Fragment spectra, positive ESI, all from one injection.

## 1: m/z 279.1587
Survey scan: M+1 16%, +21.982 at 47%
++++ 50-100% at m/z 149.023 [C8H5O3+].
+ 0-5% at m/z 57.070, 67.054, 81.070, 95.086, 119.975, 121.029, 164.001, 167.034, 167.086, 219.057, 223.075, 251.070.
Result: Likely Dibutyl phthalate, CCCCOC(=O)c1ccccc1C(=O)OCCCC or a close isomer (C16H22O4, [M+H]+). (p = 0.79). Eluted at 627 s. Collision energy 40.
Ranked candidates for C16H22O4 [M+H]+: Dibutyl phthalate, CCCCOC(=O)c1ccccc1C(=O)OCCCC, p=79% | Diisobutyl phthalate, CC(C)COC(=O)c1ccccc1C(=O)OCC(C)C, p=6% | not listed, p=15%

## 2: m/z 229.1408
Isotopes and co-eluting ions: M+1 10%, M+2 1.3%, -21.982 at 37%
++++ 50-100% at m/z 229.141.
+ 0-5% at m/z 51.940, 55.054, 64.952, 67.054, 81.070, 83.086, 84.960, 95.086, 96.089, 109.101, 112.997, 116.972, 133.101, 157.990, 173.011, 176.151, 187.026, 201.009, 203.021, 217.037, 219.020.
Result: No confident match or formula. Eluted at 628 s. Collision energy 40.

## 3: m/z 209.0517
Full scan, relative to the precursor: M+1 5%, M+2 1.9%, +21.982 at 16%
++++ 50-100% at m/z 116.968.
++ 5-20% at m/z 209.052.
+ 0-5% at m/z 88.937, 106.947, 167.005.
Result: Reads as inorganic or metal-containing ion. (p = 0.80). Eluted at 628 s. Collision energy 40.

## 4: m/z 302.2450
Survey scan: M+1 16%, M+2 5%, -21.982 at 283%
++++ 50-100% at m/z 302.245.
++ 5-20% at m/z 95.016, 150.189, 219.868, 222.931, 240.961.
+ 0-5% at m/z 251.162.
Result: The ion is C18H33NNaO+. This ion alone may not settle the call. Eluted at 628 s. Collision energy 40.

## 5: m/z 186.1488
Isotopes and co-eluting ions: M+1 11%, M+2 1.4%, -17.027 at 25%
++++ 50-100% at m/z 95.086 [C7H11+], 186.149 [C10H20NO2+ (precursor)].
+++ 20-50% at m/z 67.054 [C5H7+], 71.049 [C4H7O+], 91.054 [C7H7+], 109.101 [C8H13+], 119.086 [C9H11+], 134.096 [C9H12N+], 137.096 [C9H13O+].
++ 5-20% at m/z 69.070 [C5H9+], 79.054 [C6H7+], 81.070 [C6H9+], 87.080 [C5H11O+], 93.070 [C7H9+], 118.967, 119.975, 134.962, 135.956, 143.014, 154.123 [C9H16NO+], 159.009, 170.117 [C9H16NO2+].
Result: C10H20NO2+; most likely C10H19NO2 as [M+H]+. No structure assigned. (p = 0.78). Eluted at 629 s. Collision energy 40.
Ranked candidates for C10H19NO2 [M+H]+: methyl 2-[1-(aminomethyl)cyclohexyl]acetate, COC(=O)CC1(CN)CCCCC1, p=26% | Atagabalin, CC1CC(CN)(CC(=O)O)CC1C, p=6% | not listed, p=68%

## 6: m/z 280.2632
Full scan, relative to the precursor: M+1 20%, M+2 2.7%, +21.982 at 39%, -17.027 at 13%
++++ 50-100% at m/z 69.070 [C5H9+], 81.070 [C6H9+], 95.086 [C7H11+], 245.226 [C18H29+], 263.237 [C18H31O+], 280.263 [C18H34NO+ (precursor)].
+++ 20-50% at m/z 55.054 [C4H7+], 67.054 [C5H7+], 83.086 [C6H11+], 97.101 [C7H13+], 109.101 [C8H13+], 123.117 [C9H15+], 149.023, 150.027.
++ 5-20% at m/z 57.070 [C4H9+], 93.070 [C7H9+], 107.085 [C8H11+], 119.086 [C9H11+], 121.101 [C9H13+], 133.101 [C10H13+], 149.132 [C11H17+], 165.164 [C12H21+].
Result: A weak lead: FA 18:2 amide, C18H33NO, [M+H]+. (p = 0.66). Eluted at 629 s. Collision energy 40.

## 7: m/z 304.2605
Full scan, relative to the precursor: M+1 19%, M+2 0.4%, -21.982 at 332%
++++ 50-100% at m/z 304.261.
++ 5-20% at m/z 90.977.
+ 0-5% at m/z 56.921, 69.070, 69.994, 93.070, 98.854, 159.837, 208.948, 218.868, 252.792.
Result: By mass alone: 93.070 C7H9+, 69.070 C5H9+. Eluted at 631 s. Collision energy 40.

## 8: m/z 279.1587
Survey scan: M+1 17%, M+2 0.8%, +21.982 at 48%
++++ 50-100% at m/z 149.023 [C8H5O3+].
++ 5-20% at m/z 57.070 [C4H9+].
+ 0-5% at m/z 67.054, 81.070, 93.070, 95.086, 121.028 [C7H5O2+], 164.001, 167.034, 167.086, 182.012, 219.057, 223.075, 251.070.
Result: C16H23O4+; most likely C16H22O4 as [M+H]+. No structure assigned. (p = 0.96). Eluted at 631 s. Collision energy 40.
Ranked candidates for C16H22O4 [M+H]+: Dibutyl phthalate, CCCCOC(=O)c1ccccc1C(=O)OCCCC, p=30% | Diisobutyl phthalate, CC(C)COC(=O)c1ccccc1C(=O)OCC(C)C, p=8% | not listed, p=62%

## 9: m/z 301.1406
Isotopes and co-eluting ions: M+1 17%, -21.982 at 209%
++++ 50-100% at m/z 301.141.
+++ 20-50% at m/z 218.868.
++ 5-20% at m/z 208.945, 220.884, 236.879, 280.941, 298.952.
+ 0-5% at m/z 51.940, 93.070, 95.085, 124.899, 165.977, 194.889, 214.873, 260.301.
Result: The ion is C16H22NaO4+. This ion alone may not settle the call. Eluted at 632 s. Collision energy 40.

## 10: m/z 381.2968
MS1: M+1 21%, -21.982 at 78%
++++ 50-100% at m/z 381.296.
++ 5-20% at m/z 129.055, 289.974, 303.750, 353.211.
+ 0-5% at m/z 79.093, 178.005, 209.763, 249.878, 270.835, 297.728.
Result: The ion is C21H42NaO4+. This ion alone may not settle the call. Eluted at 632 s. Collision energy 40.

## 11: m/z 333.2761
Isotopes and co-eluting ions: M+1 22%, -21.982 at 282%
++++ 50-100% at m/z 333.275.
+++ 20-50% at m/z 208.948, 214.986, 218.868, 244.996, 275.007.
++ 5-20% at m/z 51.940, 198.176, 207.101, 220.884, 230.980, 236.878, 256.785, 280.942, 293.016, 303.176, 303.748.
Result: Best ion formula, uncertain: C20H38NaO2+. This ion alone may not settle the call. Some main peaks are unassigned, so the spectrum may be mixed. Eluted at 633 s. Collision energy 40.

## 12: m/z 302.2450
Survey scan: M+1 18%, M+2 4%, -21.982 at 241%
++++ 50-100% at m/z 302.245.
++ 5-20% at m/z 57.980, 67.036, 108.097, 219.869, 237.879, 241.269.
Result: The ion is C18H33NNaO+. This ion alone may not settle the call. Eluted at 634 s. Collision energy 40.

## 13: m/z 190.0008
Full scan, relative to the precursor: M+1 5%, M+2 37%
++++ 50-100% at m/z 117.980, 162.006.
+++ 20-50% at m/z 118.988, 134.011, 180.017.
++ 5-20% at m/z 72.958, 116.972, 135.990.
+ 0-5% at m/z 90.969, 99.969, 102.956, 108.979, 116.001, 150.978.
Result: Likely nickel adduct ion: NiC5H10NO3+. (p = 0.84). Eluted at 635 s. Collision energy 40.

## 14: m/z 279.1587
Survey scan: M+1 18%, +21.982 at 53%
++++ 50-100% at m/z 149.023 [C8H5O3+].
+ 0-5% at m/z 57.070 [C4H9+], 81.070, 119.975, 121.028, 164.001, 167.034, 167.085, 219.057, 223.075.
Result: Likely Dibutyl phthalate, CCCCOC(=O)c1ccccc1C(=O)OCCCC or a close isomer (C16H22O4, [M+H]+). Likely class: Benzene and substituted derivatives. (p = 0.80). Eluted at 637 s. Collision energy 40.
Ranked candidates for C16H22O4 [M+H]+: Dibutyl phthalate, CCCCOC(=O)c1ccccc1C(=O)OCCCC, p=80% | Diisobutyl phthalate, CC(C)COC(=O)c1ccccc1C(=O)OCC(C)C, p=6% | not listed, p=14%

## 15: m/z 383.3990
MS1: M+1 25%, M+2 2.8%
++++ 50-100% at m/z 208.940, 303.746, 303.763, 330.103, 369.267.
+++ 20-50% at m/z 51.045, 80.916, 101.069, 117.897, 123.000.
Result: The ion is C24H51N2O+. This ion alone may not settle the call. Some main peaks are unassigned, so the spectrum may be mixed. Eluted at 637 s. Collision energy 40.

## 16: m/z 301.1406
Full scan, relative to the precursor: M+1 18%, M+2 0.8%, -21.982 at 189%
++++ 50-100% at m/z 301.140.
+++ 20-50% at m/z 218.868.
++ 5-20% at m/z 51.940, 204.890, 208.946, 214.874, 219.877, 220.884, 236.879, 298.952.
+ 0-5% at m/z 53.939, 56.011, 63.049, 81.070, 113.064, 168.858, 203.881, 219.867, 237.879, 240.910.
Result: The ion is C16H22NaO4+. This ion alone may not settle the call. Eluted at 637 s. Collision energy 40.

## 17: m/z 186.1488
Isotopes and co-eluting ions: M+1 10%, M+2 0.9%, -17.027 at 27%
++++ 50-100% at m/z 186.149 [C10H20NO2+ (precursor)].
+++ 20-50% at m/z 67.054 [C5H7+], 71.049 [C4H7O+], 95.085 [C7H11+], 109.101 [C8H13+], 119.086 [C9H11+], 137.096 [C9H13O+].
++ 5-20% at m/z 55.055 [C4H7+], 57.070 [C4H9+], 69.070 [C5H9+], 70.065 [C4H8N+], 79.054 [C6H7+], 81.070 [C6H9+], 87.081 [C5H11O+], 91.054 [C7H7+], 93.070 [C7H9+], 118.967, 119.975, 134.097 [C9H12N+], 135.957, 136.112 [C9H14N+], 154.123 [C9H16NO+].
Result: C10H20NO2+; most likely C10H19NO2 as [M+H]+. No structure assigned. (p = 0.78). Eluted at 638 s. Collision energy 40.
Ranked candidates for C10H19NO2 [M+H]+: methyl 2-[1-(aminomethyl)cyclohexyl]acetate, COC(=O)CC1(CN)CCCCC1, p=26% | Atagabalin, CC1CC(CN)(CC(=O)O)CC1C, p=6% | not listed, p=68%

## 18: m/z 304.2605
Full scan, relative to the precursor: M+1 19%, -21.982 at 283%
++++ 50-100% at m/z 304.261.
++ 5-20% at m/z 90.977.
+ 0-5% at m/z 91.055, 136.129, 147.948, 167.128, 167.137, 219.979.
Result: By mass alone: 91.055 C7H7+. Often a marker: 91.055 (benzyl or tropylium); isomers are possible. Eluted at 638 s. Collision energy 40.

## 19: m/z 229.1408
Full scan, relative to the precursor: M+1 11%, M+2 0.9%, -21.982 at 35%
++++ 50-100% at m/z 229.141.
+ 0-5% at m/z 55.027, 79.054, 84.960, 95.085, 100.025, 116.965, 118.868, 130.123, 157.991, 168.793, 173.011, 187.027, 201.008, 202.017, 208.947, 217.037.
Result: Not annotated. Eluted at 639 s. Collision energy 40.

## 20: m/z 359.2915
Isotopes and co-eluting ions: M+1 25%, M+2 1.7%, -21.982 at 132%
++++ 50-100% at m/z 341.305, 359.291 [C22H40NaO2+ (precursor)].
+++ 20-50% at m/z 57.070 [C4H9+], 71.086 [C5H11+], 81.070 [C6H9+], 83.086 [C6H11+], 95.086 [C7H11+], 109.101 [C8H13+], 303.149.
++ 5-20% at m/z 55.055 [C4H7+], 66.021, 85.101 [C6H13+], 97.101 [C7H13+], 130.040, 238.172, 274.945, 303.749.
Result: Best ion formula, uncertain: C22H40NaO2+. This ion alone may not settle the call. (p = 0.74). Eluted at 639 s. Collision energy 40.

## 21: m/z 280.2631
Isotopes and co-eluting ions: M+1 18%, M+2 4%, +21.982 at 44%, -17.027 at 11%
++++ 50-100% at m/z 67.054 [C5H7+], 69.070 [C5H9+], 81.070 [C6H9+], 83.086 [C6H11+], 95.086 [C7H11+], 109.101 [C8H13+], 149.023, 150.027, 245.226 [C18H29+], 263.237 [C18H31O+], 280.263 [C18H34NO+ (precursor)].
+++ 20-50% at m/z 55.055 [C4H7+], 57.070 [C4H9+], 93.070 [C7H9+], 97.101 [C7H13+], 121.101 [C9H13+], 123.117 [C9H15+], 133.101 [C10H13+], 147.117 [C11H15+], 149.132 [C11H17+], 161.132.
++ 5-20% at m/z 107.085 [C8H11+].
Result: A weak lead: FA 18:2 amide, C18H33NO, [M+H]+. (p = 0.66). Eluted at 640 s. Collision energy 40.

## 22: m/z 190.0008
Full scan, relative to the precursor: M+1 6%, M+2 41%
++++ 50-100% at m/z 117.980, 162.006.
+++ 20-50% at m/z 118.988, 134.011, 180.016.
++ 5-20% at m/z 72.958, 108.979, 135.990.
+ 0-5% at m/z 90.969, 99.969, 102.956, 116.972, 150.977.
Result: Likely nickel adduct ion: NiC5H10NO3+. (p = 0.84). Eluted at 641 s. Collision energy 40.

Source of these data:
Species: Homo sapiens
MS platform: Thermo Q Exactive HF-X Orbitrap
Method: reversed phase C18, positive mode
Treatment: beta-glucan
Material: monocytes (cultured cells)
This injection: sample source: Cultured cells; chromatography: Reversed phase; ACQUITY UPLC BEH C18 (100 x 2.1mm,1.7um)
Title: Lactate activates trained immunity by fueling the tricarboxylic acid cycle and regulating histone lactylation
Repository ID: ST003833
